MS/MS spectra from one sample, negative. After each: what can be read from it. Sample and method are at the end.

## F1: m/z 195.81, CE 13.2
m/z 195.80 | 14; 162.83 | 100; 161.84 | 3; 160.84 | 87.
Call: Likely inorganic or metal-containing ion. A better scan would help confirm this. (p = 0.78). Observed at 5.0 min.

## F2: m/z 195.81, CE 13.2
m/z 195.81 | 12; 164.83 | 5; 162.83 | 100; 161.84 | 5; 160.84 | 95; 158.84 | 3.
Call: Likely inorganic or metal-containing ion. A better scan would help confirm this. (p = 0.77). Observed at 5.4 min.

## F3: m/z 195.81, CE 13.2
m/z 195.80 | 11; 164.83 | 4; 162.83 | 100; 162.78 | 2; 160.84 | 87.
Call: Likely inorganic or metal-containing ion. A better scan would help confirm this. (p = 0.78). Observed at 5.8 min.

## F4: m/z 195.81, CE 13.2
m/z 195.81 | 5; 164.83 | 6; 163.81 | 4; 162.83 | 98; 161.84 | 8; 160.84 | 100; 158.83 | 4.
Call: Likely inorganic or metal-containing ion. A better scan would help confirm this. (p = 0.78). Observed at 6.0 min.

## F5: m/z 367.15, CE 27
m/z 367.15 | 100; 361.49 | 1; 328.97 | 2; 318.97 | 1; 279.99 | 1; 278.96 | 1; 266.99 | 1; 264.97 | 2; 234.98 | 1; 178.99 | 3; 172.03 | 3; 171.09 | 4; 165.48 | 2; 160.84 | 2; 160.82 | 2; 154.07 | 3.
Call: Best ion formula, uncertain: C22H23O5-. A better scan would help confirm this. Observed at 6.2 min.

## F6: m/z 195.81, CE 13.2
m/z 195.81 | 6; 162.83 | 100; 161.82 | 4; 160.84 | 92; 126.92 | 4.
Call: Likely inorganic or metal-containing ion. A better scan would help confirm this. (p = 0.76). Observed at 6.4 min.

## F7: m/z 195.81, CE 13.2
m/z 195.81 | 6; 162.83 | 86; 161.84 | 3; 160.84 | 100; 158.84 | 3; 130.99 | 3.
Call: Likely inorganic or metal-containing ion. A better scan would help confirm this. (p = 0.76). Observed at 6.6 min.

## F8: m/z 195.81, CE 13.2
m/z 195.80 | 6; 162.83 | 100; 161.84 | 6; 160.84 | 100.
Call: Likely inorganic or metal-containing ion. A better scan would help confirm this. (p = 0.75). Observed at 6.8 min.

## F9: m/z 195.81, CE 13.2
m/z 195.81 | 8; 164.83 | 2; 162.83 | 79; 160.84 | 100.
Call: Likely inorganic or metal-containing ion. A better scan would help confirm this. (p = 0.78). Observed at 7.0 min.

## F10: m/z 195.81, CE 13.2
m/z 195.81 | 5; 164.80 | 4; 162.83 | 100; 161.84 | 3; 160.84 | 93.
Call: Likely inorganic or metal-containing ion. A better scan would help confirm this. (p = 0.77). Observed at 7.4 min.

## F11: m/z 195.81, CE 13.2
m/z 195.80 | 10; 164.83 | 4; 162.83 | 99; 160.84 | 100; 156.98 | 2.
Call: Likely inorganic or metal-containing ion. A better scan would help confirm this. (p = 0.74). Observed at 7.6 min.

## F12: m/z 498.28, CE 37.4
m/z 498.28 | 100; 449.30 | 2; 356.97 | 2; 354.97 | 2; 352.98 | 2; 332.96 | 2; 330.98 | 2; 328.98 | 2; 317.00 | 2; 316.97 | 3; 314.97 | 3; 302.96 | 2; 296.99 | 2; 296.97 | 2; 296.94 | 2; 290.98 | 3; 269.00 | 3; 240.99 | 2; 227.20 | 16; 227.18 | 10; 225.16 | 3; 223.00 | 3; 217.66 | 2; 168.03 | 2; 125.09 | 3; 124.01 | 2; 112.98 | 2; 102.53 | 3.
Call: Best ion formula, uncertain: C22H45NO9P-. Another ion of the same compound would help confirm this. Observed at 7.7 min.

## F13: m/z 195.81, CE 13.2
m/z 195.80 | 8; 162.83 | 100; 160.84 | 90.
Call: Likely inorganic or metal-containing ion. A better scan would help confirm this. (p = 0.77). Observed at 8.0 min.

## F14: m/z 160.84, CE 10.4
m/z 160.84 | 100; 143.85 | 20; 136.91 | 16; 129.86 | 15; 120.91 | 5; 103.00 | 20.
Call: Likely inorganic or metal-containing ion. A better scan would help confirm this. (p = 0.78). Observed at 8.2 min.

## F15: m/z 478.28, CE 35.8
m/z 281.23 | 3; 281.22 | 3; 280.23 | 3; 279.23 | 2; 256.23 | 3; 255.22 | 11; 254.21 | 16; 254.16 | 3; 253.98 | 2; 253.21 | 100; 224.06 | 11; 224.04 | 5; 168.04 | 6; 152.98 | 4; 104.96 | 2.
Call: Best ion formula, uncertain: C23H43NO7P-. The selected precursor is its M+2 isotope peak. Observed at 8.3 min.

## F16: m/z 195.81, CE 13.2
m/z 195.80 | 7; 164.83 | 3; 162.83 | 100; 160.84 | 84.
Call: Likely inorganic or metal-containing ion. A better scan would help confirm this. (p = 0.77). Observed at 8.3 min.

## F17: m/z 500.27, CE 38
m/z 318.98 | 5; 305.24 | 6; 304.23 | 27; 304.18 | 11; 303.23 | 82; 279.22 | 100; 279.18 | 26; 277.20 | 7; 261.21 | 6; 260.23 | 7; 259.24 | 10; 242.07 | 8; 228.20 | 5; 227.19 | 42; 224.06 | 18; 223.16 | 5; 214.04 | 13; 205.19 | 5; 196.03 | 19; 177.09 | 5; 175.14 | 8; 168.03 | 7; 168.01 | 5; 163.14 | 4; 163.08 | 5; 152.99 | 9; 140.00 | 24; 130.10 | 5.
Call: A weak lead: LPE 18:1, C23H46NO7P, [M+Na-2H]-. Another ion of the same compound would help confirm this. (p = 0.54). Observed at 8.4 min.

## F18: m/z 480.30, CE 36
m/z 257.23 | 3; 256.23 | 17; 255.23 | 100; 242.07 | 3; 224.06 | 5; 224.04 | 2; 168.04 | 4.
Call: Best ion formula, uncertain: C23H45NO7P-. The selected precursor is its M+2 isotope peak. Observed at 8.5 min.

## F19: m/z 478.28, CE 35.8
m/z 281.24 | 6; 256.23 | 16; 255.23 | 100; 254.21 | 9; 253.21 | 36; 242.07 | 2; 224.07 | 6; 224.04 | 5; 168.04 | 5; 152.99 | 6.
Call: Best ion formula, uncertain: C23H43NO7P-. The selected precursor is its M+2 isotope peak. Observed at 8.5 min.

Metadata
Source: Homo sapiens
MS platform: Agilent 6550 QTOF
This injection: material: follicular fluid; method: RPLC negative mode; fertility status: Control; sample source: Follicular fluid
Dataset: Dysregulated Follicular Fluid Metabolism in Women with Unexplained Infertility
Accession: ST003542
